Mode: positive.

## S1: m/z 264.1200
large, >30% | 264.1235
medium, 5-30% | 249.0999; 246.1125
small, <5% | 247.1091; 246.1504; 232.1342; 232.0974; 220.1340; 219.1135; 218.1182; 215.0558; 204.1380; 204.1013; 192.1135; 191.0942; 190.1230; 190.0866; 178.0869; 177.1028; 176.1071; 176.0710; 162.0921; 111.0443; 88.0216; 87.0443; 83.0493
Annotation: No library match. Formula: undetermined. Small ions: 111.0443 C6H7O2+, 87.0443 C4H7O2+. Elutes at 3.0 min.

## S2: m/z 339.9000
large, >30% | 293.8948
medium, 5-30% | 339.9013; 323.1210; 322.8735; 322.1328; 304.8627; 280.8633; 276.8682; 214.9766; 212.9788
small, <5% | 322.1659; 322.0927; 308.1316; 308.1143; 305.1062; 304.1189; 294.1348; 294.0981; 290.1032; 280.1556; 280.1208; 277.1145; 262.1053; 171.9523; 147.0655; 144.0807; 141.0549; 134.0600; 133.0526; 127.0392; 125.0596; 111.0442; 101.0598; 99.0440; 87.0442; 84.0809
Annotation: Likely inorganic or metal-containing ion. Elutes at 3.0 min.

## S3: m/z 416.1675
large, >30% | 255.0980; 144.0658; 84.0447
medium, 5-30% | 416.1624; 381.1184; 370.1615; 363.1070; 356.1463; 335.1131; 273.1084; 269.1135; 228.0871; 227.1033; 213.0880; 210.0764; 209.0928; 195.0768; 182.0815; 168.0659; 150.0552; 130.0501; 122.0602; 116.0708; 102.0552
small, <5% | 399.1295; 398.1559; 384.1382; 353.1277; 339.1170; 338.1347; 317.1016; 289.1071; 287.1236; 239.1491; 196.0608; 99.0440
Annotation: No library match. Tentative formulas, best first: C17H26N3O9+, score 0.83. The first would be C17H25N3O9 as [M+H]+. If C17H26N3O9+: peaks explained: 370.1615 C16H24N3O7+, 356.1463 C15H22N3O7+, 338.1347 C15H20N3O6+, 273.1084 C11H17N2O6+, 269.1135 C12H17N2O5+, 255.0980 C11H15N2O5+, 228.0871 C10H14NO5+, 227.1033 C10H15N2O4+, 213.0880 C9H13N2O4+, 210.0764 C10H12NO4+, 209.0928 C10H13N2O3+, 196.0608 C9H10NO4+, 195.0768 C9H11N2O3+, 182.0815 C9H12NO3+, 168.0659 C8H10NO3+, 150.0552 C8H8NO2+, 144.0658 C6H10NO3+, 130.0501 C5H8NO3+, 122.0602 C7H8NO+, 116.0708 C5H10NO2+, 102.0552 C4H8NO2+, 84.0447 C4H6NO+. Elutes at 3.1 min.

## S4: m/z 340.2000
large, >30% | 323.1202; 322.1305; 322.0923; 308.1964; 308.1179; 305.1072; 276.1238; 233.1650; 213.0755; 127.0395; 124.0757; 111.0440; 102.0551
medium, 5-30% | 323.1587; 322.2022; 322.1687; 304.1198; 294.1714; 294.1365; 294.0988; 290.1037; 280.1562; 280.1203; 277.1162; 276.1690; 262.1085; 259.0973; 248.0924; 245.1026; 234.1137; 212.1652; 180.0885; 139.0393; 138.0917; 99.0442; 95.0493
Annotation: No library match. Formula: undetermined. Small ions: 139.0393 C7H7O3+, 138.0917 C8H12NO+, 127.0395 C6H7O3+, 124.0757 C7H10NO+, 111.0440 C6H7O2+, 102.0551 C4H8NO2+, 99.0442 C5H7O2+, 95.0493 C6H7O+. Elutes at 3.1 min.

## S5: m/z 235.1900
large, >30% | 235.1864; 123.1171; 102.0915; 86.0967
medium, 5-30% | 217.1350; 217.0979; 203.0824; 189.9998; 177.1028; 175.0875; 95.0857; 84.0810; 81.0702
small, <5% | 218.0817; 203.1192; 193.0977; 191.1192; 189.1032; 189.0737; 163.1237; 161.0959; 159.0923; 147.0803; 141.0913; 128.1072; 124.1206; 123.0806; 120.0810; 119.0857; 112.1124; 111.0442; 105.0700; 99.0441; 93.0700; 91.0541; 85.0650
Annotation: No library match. Formula: undetermined. Small ions: 86.0967 C5H12N+, 84.0810 C5H10N+. Often a marker: 86.0967 (leucine or isoleucine immonium); isomers are possible. Elutes at 3.1 min.

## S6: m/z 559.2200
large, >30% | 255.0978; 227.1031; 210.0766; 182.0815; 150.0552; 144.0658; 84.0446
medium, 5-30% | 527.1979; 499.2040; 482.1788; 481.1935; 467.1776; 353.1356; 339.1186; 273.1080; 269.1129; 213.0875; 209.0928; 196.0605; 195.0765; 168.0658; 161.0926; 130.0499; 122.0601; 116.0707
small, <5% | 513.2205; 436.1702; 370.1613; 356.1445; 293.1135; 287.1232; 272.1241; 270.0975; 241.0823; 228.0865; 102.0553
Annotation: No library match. Tentative formulas, best first: C30H31N4O7+, score 0.12. Small ions: 168.0658 C8H10NO3+, 161.0926 C6H13N2O3+, 144.0658 C6H10NO3+, 130.0499 C5H8NO3+, 122.0601 C7H8NO+, 116.0707 C5H10NO2+, 84.0446 C4H6NO+. Often a marker: 84.0446 (glutamate or glutamine fragment); isomers are possible. Elutes at 3.3 min.

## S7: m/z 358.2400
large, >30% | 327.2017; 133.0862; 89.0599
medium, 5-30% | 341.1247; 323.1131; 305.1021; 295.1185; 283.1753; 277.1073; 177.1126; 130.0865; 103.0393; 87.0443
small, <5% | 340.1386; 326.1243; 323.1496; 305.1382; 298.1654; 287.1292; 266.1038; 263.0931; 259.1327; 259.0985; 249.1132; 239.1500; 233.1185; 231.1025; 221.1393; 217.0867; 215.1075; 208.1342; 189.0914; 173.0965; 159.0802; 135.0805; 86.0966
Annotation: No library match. Formula: undetermined. Small ions: 133.0862 C6H13O3+, 130.0865 C6H12NO2+, 103.0393 C4H7O3+, 89.0599 C4H9O2+, 87.0443 C4H7O2+. Often a marker: 133.0862 (polyethylene glycol unit), 89.0599 (polyethylene glycol unit); isomers are possible. Elutes at 3.3 min.

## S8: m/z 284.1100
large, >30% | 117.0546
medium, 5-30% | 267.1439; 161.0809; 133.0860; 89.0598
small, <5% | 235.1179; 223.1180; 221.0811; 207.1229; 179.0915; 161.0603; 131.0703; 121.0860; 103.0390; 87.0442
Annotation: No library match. Tentative formulas, best first: C9H22N3O3S2+, score 0.08. Small ions: 133.0860 C6H13O3+, 117.0546 C5H9O3+, 89.0598 C4H9O2+. Often a marker: 133.0860 (polyethylene glycol unit), 89.0598 (polyethylene glycol unit); isomers are possible. Elutes at 3.3 min.

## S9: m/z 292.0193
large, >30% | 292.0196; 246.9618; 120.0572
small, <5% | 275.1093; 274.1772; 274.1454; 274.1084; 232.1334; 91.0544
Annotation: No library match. Tentative formulas, best first: C7H12NNaO8P+, score 0.49; C14H11ClNO2S+, score 0.14. Neutral losses: C2H7N to 246.9618. Elutes at 3.4 min.

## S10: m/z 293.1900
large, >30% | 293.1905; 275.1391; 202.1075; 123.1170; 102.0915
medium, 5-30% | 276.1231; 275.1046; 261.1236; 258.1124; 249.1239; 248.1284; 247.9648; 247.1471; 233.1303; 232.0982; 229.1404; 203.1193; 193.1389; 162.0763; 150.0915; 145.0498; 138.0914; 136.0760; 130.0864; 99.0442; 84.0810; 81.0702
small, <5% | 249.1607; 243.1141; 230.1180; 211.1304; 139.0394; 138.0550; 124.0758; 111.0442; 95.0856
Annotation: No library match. Formula: undetermined. Neutral losses: C2H6O to 247.1471. Small ions: 130.0864 C6H12NO2+, 123.1170 C9H15+, 102.0915 C5H12NO+, 95.0856 C7H11+, 84.0810 C5H10N+, 81.0702 C6H9+. Elutes at 3.4 min.

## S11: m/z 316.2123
large, >30% | 102.0915 [C5H12NO+]
medium, 5-30% | 123.1170 [C9H15+]; 84.0810 [C5H10N+]; 81.0701 [C6H9+]
small, <5% | 299.1208; 284.1199; 281.1444; 281.1096; 280.1268; 263.1330; 263.0977; 253.1121; 235.0977; 216.1273; 210.0622; 207.0660; 206.0857; 193.0880; 184.1697; 181.0997; 176.0939; 159.0668; 149.0978; 137.0608; 133.0505; 128.1073; 128.0716; 115.0391 [C5H7O3+]; 109.0651; 102.0553; 99.0442; 95.0855; 91.0542; 86.0965; 85.0284
Annotation: Ion C16H30NO5+, likely [M+H]+ of C16H29NO5; structure open. Likely class: Fatty Acyls. Elutes at 3.4 min.
Chance of each structure for C16H29NO5 [M+H]+: COC(=O)CCC(=O)OCCN1C(C)(C)CC(O)CC1(C)C 11% | CC1(C)CC(OC(=O)CCCC(=O)O)CC(C)(C)N1CCO (in silico) 3% | COC(=O)CCC(=O)OC1CC(C)(C)N(CCO)C(C)(C)C1 (in silico) 3% | none of these 83%

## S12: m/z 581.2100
large, >30% | 581.2069 [precursor]
medium, 5-30% | 553.2128 [C22H34N4NaO11+ (CO lost)]; 536.1844 [C22H31N3NaO11+ (CH3NO lost)]; 452.1662
small, <5% | 563.1914; 537.2261; 535.1996; 470.1764; 451.1821; 410.1548; 393.1281; 392.1400; 386.1215; 327.1188; 309.1065 [C12H18N2NaO6+]; 277.0801; 249.0867; 202.1076; 188.1286 [C9H18NO3+]; 182.0987; 170.0812; 166.0481 [C6H9NNaO3+]; 156.1026; 152.0723; 128.0709; 126.0557; 125.0601; 123.0451; 116.0709 [C5H10NO2+]; 111.0438; 110.0601; 95.0493; 86.0964; 84.0810; 84.0446; 83.0492
Annotation: Ion C23H34N4NaO12+, likely [M+Na]+ of C23H34N4O12; structure open. This ion alone may not settle the call. Elutes at 3.5 min.

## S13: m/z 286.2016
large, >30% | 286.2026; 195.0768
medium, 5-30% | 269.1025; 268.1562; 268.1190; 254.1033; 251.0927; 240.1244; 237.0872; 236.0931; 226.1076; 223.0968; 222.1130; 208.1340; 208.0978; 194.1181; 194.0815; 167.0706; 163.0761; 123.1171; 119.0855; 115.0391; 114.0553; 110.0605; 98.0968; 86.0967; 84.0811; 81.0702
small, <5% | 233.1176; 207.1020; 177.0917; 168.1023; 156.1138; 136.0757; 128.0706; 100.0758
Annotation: Best ion formula, uncertain: C15H28NO4+. Elutes at 3.5 min.

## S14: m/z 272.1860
large, >30% | 272.1866 [precursor]; 123.1170 [C9H15+]
medium, 5-30% | 258.1092; 255.1217; 255.0880; 240.0875; 237.1122; 199.0718; 198.1493 [C11H20NO2+ (C3H6O2 lost)]; 194.0806; 182.0452; 140.1435 [C9H18N+]; 134.0603 [C8H8NO+]; 122.0239 [C6H4NO2+]; 115.0393 [C5H7O3+]; 98.0604 [C5H8NO+]; 88.0217; 86.0966 [C5H12N+]; 84.0811 [C5H10N+]; 81.0700 [C6H9+]
small, <5% | 254.1369; 254.1029; 240.1243; 226.1063; 222.0764; 212.0921; 180.1027; 180.0657; 172.1338 [C9H18NO2+]; 166.0865; 162.0552; 152.0706; 149.0965 [C10H13O+]; 115.0757 [C6H11O2+]; 100.0761 [C5H10NO+]; 95.0492 [C6H7O+]
Annotation: Best ion formula, uncertain: C14H26NO4+. Elutes at 3.5 min.

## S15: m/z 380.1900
large, >30% | 316.1398 [C14H22NO7+ (C2H8O2 lost)]
medium, 5-30% | 363.1555; 362.1635; 362.1212; 348.1636; 348.1137; 284.1131 [C13H18NO6+ (C3H12O3 lost)]; 225.0756; 224.0916; 207.0657 [C11H11O4+]; 206.0817 [C11H12NO3+]; 179.0705 [C10H11O3+]; 164.0711 [C9H10NO2+]; 155.0346 [C7H7O4+]; 130.0867 [C6H12NO2+]; 128.0711 [C6H10NO2+]; 127.0393 [C6H7O3+]; 124.0760 [C7H10NO+]; 99.0442 [C5H7O2+]; 98.0602 [C5H8NO+]; 88.0761 [C4H10NO+]; 86.0604 [C4H8NO+]; 85.0286 [C4H5O2+]
small, <5% | 345.1378; 344.1157; 334.1317; 317.1484; 165.0551 [C9H9O3+]; 157.0499 [C7H9O4+]; 151.0758 [C9H11O2+]; 137.0601 [C8H9O2+]; 127.0757 [C7H11O2+]; 111.0443 [C6H7O2+]; 110.0602 [C6H8NO+]; 87.0443 [C4H7O2+]; 86.0967 [C5H12N+]
Annotation: Ion C16H30NO9+, likely [M+H]+ of C16H29NO9; structure open. Elutes at 3.6 min.

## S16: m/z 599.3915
large, >30% | 599.3915 [precursor]; 298.2015 [C16H28NO4+]; 216.1237 [C10H18NO4+]; 184.1700 [C11H22NO+]; 84.0810 [C5H10N+]
medium, 5-30% | 499.3019 [C25H43N2O8+]; 385.2708 [C20H37N2O5+]; 302.1964 [C15H28NO5+]; 285.1815 [C14H25N2O4+]; 227.1400 [C11H19N2O3+]; 202.1077 [C9H16NO4+]; 166.1595 [C11H20N+]; 159.0656 [C7H11O4+]; 123.1171 [C9H15+]; 115.0392 [C5H7O3+]; 102.0916 [C5H12NO+]; 81.0702 [C6H9+]
small, <5% | 467.3494; 459.2713; 447.3494; 324.2188; 289.1759; 245.1494 [C11H21N2O4+]; 242.1381; 176.0919; 169.0972; 162.0765; 145.0499 [C6H9O4+]; 128.1073 [C7H14NO+]; 126.0553; 110.0968 [C7H12N+]; 99.0441 [C5H7O2+]; 95.0857; 85.0648
Annotation: Best ion formula, uncertain: C31H55N2O9+. Elutes at 3.8 min.

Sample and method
Source given for the study: environmental samples
Mass spectrometer: Q Exactive
Material: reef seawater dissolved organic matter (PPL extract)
Setting: coral reef, Moorea
Extract: solid-phase extraction (PPL)
Title: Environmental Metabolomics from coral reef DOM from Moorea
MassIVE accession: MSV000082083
